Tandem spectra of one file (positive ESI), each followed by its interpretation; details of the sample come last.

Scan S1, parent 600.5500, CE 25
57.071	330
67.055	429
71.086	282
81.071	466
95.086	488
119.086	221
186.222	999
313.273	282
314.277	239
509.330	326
By mass alone: 95.086 C7H11+, 81.071 C6H9+, 71.086 C5H11+, 67.055 C5H7+, 57.071 C4H9+. Formula: undetermined. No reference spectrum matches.

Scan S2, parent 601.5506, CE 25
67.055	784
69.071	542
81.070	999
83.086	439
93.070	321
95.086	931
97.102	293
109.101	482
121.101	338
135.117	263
By mass alone: 97.102 C7H13+, 95.086 C7H11+, 93.070 C7H9+, 83.086 C6H11+, 81.070 C6H9+, 69.071 C5H9+, 67.055 C5H7+. Formula: undetermined. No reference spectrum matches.

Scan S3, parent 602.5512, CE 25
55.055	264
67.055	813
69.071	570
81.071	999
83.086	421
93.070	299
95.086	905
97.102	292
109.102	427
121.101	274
Ranked ion formulas (unconfirmed): C39H72NO3+ 0.68. If C39H72NO3+: fragment formulas: 121.101 C9H13+, 109.102 C8H13+, 97.102 C7H13+, 95.086 C7H11+, 93.070 C7H9+, 83.086 C6H11+, 81.071 C6H9+, 69.071 C5H9+, 67.055 C5H7+, 55.055 C4H7+. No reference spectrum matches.

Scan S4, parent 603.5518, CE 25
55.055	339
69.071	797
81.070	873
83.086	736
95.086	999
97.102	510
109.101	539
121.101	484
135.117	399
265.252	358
Ranked ion formulas (unconfirmed): C43H71O+ 0.55. Top candidate: [M+H]+ of C43H70O. If C43H71O+: assigned ions: 135.117 C10H15+, 121.101 C9H13+, 109.101 C8H13+, 97.102 C7H13+, 95.086 C7H11+, 83.086 C6H11+, 81.070 C6H9+, 69.071 C5H9+, 55.055 C4H7+. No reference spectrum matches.

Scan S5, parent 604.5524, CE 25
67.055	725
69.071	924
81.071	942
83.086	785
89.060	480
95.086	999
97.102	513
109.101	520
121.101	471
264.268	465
Tentative composition C35H74NO6+. Another ion of the same compound would help confirm this. Confidence 0.64.
Peak formulas, by exact mass: 67.055 C5H7+; 69.071 C5H9+; 81.071 C6H9+; 83.086 C6H11+; 95.086 C7H11+; 97.102 C7H13+; 109.101 C8H13+; 121.101 C9H13+

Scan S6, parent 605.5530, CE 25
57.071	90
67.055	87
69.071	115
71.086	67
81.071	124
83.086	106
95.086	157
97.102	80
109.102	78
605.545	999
By mass alone: 109.102 C8H13+, 97.102 C7H13+, 95.086 C7H11+, 83.086 C6H11+, 81.071 C6H9+, 71.086 C5H11+, 69.071 C5H9+, 67.055 C5H7+. Formula: undetermined. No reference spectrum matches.

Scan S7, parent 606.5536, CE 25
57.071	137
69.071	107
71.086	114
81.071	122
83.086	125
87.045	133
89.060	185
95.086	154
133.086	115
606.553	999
Tentative composition C39H73O4+.

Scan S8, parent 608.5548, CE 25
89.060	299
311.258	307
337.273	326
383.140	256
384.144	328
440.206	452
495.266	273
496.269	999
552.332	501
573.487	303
By mass alone: 89.060 C4H9O2+. Often a marker: 89.060 (polyethylene glycol unit); isomers are possible. Formula: undetermined. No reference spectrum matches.

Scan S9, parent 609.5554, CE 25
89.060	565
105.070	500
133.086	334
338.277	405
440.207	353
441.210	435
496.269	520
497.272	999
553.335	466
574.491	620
By mass alone: 105.070 C8H9+, 89.060 C4H9O2+. Often a marker: 89.060 (polyethylene glycol unit); isomers are possible. Formula: undetermined. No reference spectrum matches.

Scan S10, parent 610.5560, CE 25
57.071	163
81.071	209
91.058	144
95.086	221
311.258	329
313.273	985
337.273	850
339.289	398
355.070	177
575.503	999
By mass alone: 95.086 C7H11+, 81.071 C6H9+. Formula: undetermined. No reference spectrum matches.

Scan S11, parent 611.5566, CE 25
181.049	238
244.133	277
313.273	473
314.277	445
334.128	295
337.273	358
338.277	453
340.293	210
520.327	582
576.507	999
Formula: undetermined. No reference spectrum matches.

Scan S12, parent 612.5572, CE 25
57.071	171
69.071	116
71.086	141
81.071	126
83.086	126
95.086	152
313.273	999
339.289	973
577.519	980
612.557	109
The ion is C37H74NO5+.

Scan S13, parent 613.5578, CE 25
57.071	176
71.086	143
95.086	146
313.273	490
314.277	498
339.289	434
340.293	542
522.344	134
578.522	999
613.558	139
By mass alone: 95.086 C7H11+, 71.086 C5H11+. Formula: undetermined. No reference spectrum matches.

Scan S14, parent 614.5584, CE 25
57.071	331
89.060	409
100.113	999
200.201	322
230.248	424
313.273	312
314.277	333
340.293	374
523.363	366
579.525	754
Precursor loses H2O + NH3 to 579.525. By mass alone: 100.113 C6H14N+, 89.060 C4H9O2+. Often a marker: 89.060 (polyethylene glycol unit); isomers are possible. Formula: undetermined. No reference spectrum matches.

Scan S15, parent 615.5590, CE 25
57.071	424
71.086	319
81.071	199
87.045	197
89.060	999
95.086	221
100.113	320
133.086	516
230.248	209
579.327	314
By mass alone: 100.113 C6H14N+, 95.086 C7H11+, 89.060 C4H9O2+, 87.045 C4H7O2+, 81.071 C6H9+, 71.086 C5H11+. Often a marker: 89.060 (polyethylene glycol unit); isomers are possible. Formula: undetermined. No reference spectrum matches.

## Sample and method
Source: Mus musculus
Acquired on: Thermo Q Exactive Plus Orbitrap
Time: 12 weeks
Treatment: vehicle (PBS)
Material: liver
Run details: condition: PBS; chromatography: None (Direct infusion); sample source: Liver
Study: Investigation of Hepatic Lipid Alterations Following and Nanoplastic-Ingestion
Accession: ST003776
